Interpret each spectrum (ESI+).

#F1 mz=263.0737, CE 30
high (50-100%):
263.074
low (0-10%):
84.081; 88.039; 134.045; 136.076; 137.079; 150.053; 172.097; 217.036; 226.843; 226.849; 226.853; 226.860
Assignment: Low-mass fragments fit 88.039 C3H6NO2+, 84.081 C5H10N+. Possible markers: 84.081 (lysine or pipecolate immonium).

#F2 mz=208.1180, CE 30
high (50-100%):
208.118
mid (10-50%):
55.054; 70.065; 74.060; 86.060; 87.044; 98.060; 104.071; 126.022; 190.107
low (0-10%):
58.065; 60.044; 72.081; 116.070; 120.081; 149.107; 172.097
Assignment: C8H18NO5+; most likely C8H17NO5 as [M+H]+. No structure assigned.
Annotated peaks: 55.054: C4H7+; 58.065: C3H8N+; 60.044: C2H6NO+; 70.065: C4H8N+; 72.081: C4H10N+; 74.060: C3H8NO+; 86.060: C4H8NO+; 87.044: C4H7O2+; 98.060: C5H8NO+; 104.071: C4H10NO2+; 116.070: C5H10NO2+; 172.097: C8H14NO3+; 190.107: C8H16NO4+; 208.118: precursor
Chance of each structure for C8H17NO5 [M+H]+: Miglitol, OCCN1CC(O)C(O)C(O)C1CO, p=0.10; not listed, p=0.90

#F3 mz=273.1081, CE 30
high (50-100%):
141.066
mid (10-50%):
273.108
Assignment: C11H17N2O6+; most likely C11H16N2O6 as [M+H]+. No structure assigned.
Annotated peaks: 141.066: C6H9N2O2+; 273.108: precursor
Chance of each structure for C11H16N2O6 [M+H]+: CCc1cn(C2OC(CO)C(O)C2O)c(=O)[nH]c1=O, p=0.37; COc1nc(=O)n(C2OC(CO)C(O)C2O)cc1C, p=0.04; Cc1cn(C2OC(CO)C(O)C2O)c(=O)n(C)c1=O, p=0.03; not listed, p=0.56

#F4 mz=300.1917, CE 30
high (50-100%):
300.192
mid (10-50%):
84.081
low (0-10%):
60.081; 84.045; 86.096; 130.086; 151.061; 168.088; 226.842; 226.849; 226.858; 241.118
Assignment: Losses from the precursor: C3H9N to 241.118. Low-mass fragments fit 130.086 C6H12NO2+, 86.096 C5H12N+, 84.081 C5H10N+, 84.045 C4H6NO+, 60.081 C3H10N+. Possible markers: 86.096 (leucine or isoleucine immonium), 84.081 (lysine or pipecolate immonium), 84.045 (glutamate or glutamine fragment). Formula candidates: C14H26N3O4+, score 0.47.

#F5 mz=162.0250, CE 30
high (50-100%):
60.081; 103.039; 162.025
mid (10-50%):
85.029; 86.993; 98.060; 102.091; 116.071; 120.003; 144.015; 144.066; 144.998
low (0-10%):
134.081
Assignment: Losses from the precursor: NH3 to 144.998, H2O to 144.015, C2H5NO2 to 86.993.

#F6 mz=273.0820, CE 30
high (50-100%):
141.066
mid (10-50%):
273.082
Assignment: Low-mass fragments fit 141.066 C6H9N2O2+. Formula candidates: C9H13N4O6+, score 0.13.

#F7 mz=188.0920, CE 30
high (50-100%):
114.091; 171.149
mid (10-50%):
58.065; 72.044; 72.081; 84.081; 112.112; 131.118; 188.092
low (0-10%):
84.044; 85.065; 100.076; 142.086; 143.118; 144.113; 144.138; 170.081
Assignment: Ion formula C8H14NO4+; adduct and structure open.
Annotated peaks: 58.065: C3H8N+; 72.044: C3H6NO+; 72.081: C4H10N+; 84.044: C4H6NO+; 84.081: C5H10N+; 85.065: C5H9O+; 100.076: C5H10NO+; 114.091: C6H12NO+; 142.086: C7H12NO2+; 170.081: C8H12NO3+; 188.092: precursor

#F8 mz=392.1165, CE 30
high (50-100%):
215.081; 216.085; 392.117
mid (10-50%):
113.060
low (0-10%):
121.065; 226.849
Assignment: Tentative composition C18H19N2O8+. The selected precursor is its M+1 isotope peak.

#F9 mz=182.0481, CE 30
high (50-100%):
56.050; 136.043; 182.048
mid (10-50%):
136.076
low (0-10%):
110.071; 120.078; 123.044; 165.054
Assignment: Losses from the precursor: CH2O2 to 136.043. Formula candidates: C5H12NO4S+, score 0.88. Top candidate: [M+H]+ of C5H11NO4S. Under C5H12NO4S+: assigned ions: 136.043 C4H10NO2S+, 56.050 C3H6N+.

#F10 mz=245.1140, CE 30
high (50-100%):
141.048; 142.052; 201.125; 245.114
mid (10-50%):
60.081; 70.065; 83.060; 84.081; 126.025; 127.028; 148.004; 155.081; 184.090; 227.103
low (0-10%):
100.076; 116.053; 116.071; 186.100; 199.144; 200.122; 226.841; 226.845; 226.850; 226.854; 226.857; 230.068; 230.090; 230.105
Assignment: Tentative composition C10H18N3O2S+. The selected precursor is its M+1 isotope peak.

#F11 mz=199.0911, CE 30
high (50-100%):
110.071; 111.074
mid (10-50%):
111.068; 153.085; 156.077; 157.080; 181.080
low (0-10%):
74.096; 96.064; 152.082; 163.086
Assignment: Ion formula C8H12N3O3+; adduct and structure open. The selected precursor is its M+1 isotope peak.

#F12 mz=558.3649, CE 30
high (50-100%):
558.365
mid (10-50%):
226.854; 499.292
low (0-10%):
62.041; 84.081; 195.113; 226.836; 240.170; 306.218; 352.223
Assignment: Losses from the precursor: C3H9N to 499.292. Low-mass fragments fit 84.081 C5H10N+. Possible markers: 84.081 (lysine or pipecolate immonium).

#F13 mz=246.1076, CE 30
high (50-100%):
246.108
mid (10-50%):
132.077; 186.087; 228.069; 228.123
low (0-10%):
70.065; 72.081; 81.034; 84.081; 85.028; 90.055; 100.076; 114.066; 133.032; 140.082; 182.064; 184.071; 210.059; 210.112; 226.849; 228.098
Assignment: Losses from the precursor: H2O to 228.098, C2H4O2 to 186.087, C5H8O4 to 114.066. Low-mass fragments fit 140.082 C6H10N3O+, 114.066 C4H8N3O+, 100.076 C5H10NO+, 90.055 C3H8NO2+, 85.028 C4H5O2+, 84.081 C5H10N+, 81.034 C5H5O+, 72.081 C4H10N+, 70.065 C4H8N+. Possible markers: 70.065 (proline immonium).

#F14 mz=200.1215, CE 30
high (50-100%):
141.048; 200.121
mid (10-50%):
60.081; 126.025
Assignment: Tentative composition C9H18N3S+.
Annotated peaks: 60.081: C3H10N+; 126.025: C5H6N2S+•; 141.048: C6H9N2S+; 200.121: precursor

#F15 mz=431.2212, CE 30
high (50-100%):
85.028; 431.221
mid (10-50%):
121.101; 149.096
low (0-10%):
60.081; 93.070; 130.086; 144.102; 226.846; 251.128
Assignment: Tentative composition C20H35N2O6S+.
Annotated peaks: 60.081: C3H10N+; 85.028: C4H5O2+; 93.070: C7H9+; 121.101: C9H13+; 130.086: C6H12NO2+; 144.102: C7H14NO2+; 149.096: C10H13O+; 251.128: C14H19O4+; 431.221: precursor

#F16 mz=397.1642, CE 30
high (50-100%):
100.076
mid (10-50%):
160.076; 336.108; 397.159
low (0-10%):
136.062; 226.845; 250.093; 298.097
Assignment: [M]+ of C16H25N6O4S, probably CC(=O)NCCC[S+](C)CC1OC(n2cnc3c(N)ncnc32)C(O)C1O.
Annotated peaks: 100.076: C5H10NO+; 136.062: C5H6N5+ protonated adenine; 160.076: C10H10NO+; 250.093: C10H12N5O3+; 298.097: C11H16N5O3S+
Chance of each structure for C16H25N6O4S [M]+: CC(=O)NCCC[S+](C)CC1OC(n2cnc3c(N)ncnc32)C(O)C1O, p=0.73; not listed, p=0.27

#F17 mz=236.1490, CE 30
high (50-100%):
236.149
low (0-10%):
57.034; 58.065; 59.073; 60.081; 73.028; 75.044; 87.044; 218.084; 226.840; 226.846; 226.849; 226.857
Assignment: Tentative composition C10H22NO5+. This spectrum alone may not be enough to confirm it.
Annotated peaks: 57.034: C3H5O+; 58.065: C3H8N+; 60.081: C3H10N+; 73.028: C3H5O2+; 75.044: C3H7O2+; 87.044: C4H7O2+; 236.149: precursor
Chance of each structure for C10H21NO5 [M+H]+: C[N+](C)(C)C(CCOCC(O)CO)C(=O)[O-], p=0.53; not listed, p=0.47

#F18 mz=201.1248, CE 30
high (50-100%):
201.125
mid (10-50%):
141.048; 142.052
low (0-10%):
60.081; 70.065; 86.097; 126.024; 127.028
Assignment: Tentative composition C9H18N3S+. The selected precursor is its M+1 isotope peak.

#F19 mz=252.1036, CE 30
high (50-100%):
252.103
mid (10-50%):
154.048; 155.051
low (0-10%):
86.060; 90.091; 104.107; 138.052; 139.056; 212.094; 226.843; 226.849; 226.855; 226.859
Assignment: Low-mass fragments fit 90.091 C4H12NO+, 86.060 C4H8NO+.
